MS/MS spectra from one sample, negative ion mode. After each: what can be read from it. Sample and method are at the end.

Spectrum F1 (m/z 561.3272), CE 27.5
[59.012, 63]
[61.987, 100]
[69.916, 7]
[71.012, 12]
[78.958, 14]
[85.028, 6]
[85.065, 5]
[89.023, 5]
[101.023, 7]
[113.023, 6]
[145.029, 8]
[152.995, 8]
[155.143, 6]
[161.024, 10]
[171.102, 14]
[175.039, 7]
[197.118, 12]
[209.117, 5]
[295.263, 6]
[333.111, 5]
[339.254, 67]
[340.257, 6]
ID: Tentative composition C28H49O11-.

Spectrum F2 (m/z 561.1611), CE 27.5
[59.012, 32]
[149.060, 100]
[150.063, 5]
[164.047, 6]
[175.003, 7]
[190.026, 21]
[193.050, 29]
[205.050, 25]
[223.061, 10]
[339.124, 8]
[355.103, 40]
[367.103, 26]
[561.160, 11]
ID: Tentative composition C27H29O13-.

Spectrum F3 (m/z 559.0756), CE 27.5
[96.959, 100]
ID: Reads as inorganic or metal-containing ion. Confidence 0.80.

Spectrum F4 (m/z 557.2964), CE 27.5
[59.012, 88]
[61.987, 5]
[71.012, 5]
[113.023, 5]
[205.159, 5]
[273.222, 15] "C19H29O-"
[291.233, 10] "C19H31O2-"
[335.223, 100] "C20H31O4-"
[336.226, 14]
[359.223, 9] "C22H31O4- (loss of C6H14O7)"
ID: Tentative composition C28H45O11-. This spectrum alone may not be enough to confirm it. Confidence 0.79.

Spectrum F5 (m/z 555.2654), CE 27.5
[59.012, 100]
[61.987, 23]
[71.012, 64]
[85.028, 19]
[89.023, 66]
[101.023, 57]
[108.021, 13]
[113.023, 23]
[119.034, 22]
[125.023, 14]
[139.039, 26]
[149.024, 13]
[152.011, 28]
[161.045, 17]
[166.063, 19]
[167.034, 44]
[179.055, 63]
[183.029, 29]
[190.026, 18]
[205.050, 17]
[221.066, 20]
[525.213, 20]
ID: By mass alone: 108.021 C4H2N3O-. No confident formula. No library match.

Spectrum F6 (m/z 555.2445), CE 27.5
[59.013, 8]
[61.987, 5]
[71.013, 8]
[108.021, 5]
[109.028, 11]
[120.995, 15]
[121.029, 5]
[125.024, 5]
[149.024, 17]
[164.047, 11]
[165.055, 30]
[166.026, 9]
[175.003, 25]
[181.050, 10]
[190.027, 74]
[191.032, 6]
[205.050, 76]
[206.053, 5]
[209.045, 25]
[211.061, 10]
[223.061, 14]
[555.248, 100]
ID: By mass alone: 166.026 C6H4N3O3-, 108.021 C4H2N3O-. No confident formula. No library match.

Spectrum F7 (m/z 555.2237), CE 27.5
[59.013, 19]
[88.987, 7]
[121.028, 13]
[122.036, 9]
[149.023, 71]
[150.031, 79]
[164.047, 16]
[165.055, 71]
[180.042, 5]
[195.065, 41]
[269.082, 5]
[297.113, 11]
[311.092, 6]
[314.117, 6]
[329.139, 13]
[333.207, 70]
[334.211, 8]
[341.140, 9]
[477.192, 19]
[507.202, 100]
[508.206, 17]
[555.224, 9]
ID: By mass alone: 150.031 C6H4N3O2-, 122.036 C5H4N3O-. Ranked ion formulas (unconfirmed): C23H35N6O8S- 0.12. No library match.

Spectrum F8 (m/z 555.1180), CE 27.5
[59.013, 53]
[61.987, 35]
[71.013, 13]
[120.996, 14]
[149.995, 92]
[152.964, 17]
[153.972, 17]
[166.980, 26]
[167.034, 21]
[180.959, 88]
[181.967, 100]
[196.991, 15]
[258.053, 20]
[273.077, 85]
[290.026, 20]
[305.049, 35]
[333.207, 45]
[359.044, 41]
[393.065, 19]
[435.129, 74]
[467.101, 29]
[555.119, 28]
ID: Losses from the precursor: C6H10O5 to 393.065. No confident formula. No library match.

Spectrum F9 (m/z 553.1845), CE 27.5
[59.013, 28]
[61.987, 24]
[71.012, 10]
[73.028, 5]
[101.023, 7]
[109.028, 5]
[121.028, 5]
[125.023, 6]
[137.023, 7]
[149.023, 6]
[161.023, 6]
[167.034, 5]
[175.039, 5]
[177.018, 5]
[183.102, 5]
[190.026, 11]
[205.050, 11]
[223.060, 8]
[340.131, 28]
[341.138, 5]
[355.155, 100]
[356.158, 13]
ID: No confident formula. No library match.

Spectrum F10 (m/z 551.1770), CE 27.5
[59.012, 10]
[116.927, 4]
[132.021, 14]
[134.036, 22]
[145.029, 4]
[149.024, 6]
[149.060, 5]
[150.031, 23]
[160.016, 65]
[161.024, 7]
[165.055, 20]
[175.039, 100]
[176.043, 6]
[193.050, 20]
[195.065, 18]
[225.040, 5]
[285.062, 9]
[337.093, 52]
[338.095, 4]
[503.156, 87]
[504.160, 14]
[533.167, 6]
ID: By mass alone: 150.031 C6H4N3O2-. Ranked ion formulas (unconfirmed): C21H28N8O8P- 0.36. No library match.

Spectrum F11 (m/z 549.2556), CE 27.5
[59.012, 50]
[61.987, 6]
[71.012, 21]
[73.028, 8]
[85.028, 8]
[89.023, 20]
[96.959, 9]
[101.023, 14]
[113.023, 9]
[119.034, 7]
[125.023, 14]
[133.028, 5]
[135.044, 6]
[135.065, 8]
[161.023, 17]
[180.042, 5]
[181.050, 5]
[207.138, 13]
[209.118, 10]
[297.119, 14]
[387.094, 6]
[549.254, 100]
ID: Ranked ion formulas (unconfirmed): C26H37N4O9- 0.08. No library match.

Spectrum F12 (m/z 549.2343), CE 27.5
[59.013, 11]
[61.987, 7]
[71.012, 5]
[87.007, 5]
[137.023, 4]
[150.031, 3]
[151.039, 3]
[161.024, 6] "C9H5O3-"
[166.026, 8]
[175.039, 10]
[177.055, 7]
[189.055, 17] "C11H9O3-"
[190.063, 19]
[193.014, 5] "C9H5O5-"
[194.022, 4]
[209.009, 16] "C9H5O6-"
[257.118, 7] "C16H17O3-"
[301.108, 13] "C17H17O5-"
[343.191, 3]
[387.181, 60] "C22H27O6- (loss of C6H10O5)"
[388.185, 7]
[549.234, 100] "precursor"
ID: Tentative composition C28H37O11-. Confidence 0.80.

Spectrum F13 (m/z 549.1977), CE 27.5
[59.013, 7]
[151.003, 5]
[158.036, 15]
[159.044, 8]
[171.044, 5]
[202.027, 100] "C11H6O4-•"
[203.031, 7]
[213.056, 4] "C13H9O3-"
[255.066, 45] "C15H11O4-"
[256.070, 4]
[327.217, 7]
[387.238, 11]
[549.198, 76] "precursor"
ID: Tentative composition C27H33O12-. This spectrum alone may not be enough to confirm it. Confidence 0.70.

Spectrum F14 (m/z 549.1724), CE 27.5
[59.013, 3]
[99.008, 2]
[122.060, 3]
[204.066, 4] "C11H10NO3-"
[253.134, 4] "C16H17N2O-"
[295.108, 4] "C17H15N2O3-"
[297.124, 17] "C17H17N2O3-"
[309.124, 4]
[323.103, 3]
[325.120, 11] "C18H17N2O4-"
[339.135, 5] "C19H19N2O4-"
[353.115, 8] "C19H17N2O5- (loss of C6H12O7)"
[355.130, 12] "C19H19N2O5- (loss of C6H10O7)"
[369.108, 4] "C16H19NO9-•"
[397.103, 4] "C20H17N2O7- (loss of C5H12O5)"
[399.119, 4] "C20H19N2O7- (loss of C5H10O5)"
[401.135, 4] "C20H21N2O7- (loss of C5H8O5)"
[415.150, 3] "C21H23N2O7- (loss of C4H6O5)"
[429.130, 5] "C21H21N2O8- (loss of C4H8O4)"
[431.146, 7] "C21H23N2O8- (loss of C4H6O4)"
[517.146, 4] "C24H25N2O11- (loss of CH4O)"
[549.173, 100] "precursor"
ID: Ion C25H29N2O12-, likely [M-H]- of C25H30N2O12; structure open. Confidence 0.76.

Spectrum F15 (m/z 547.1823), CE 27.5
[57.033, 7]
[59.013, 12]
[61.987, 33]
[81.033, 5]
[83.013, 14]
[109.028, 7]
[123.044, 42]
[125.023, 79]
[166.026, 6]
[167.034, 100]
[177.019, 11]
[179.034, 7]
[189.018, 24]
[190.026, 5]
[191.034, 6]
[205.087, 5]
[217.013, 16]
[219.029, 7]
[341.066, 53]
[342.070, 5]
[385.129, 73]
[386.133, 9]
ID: Losses from the precursor: C6H10O5 to 385.129. By mass alone: 166.026 C6H4N3O3-. No confident formula. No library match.

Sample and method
Species named by the depositors: Carya illinoinensis
Instrument: Q Exactive
Study: Reference metabolome of Carya illinoinensis, several tissues, redundant spectra removed
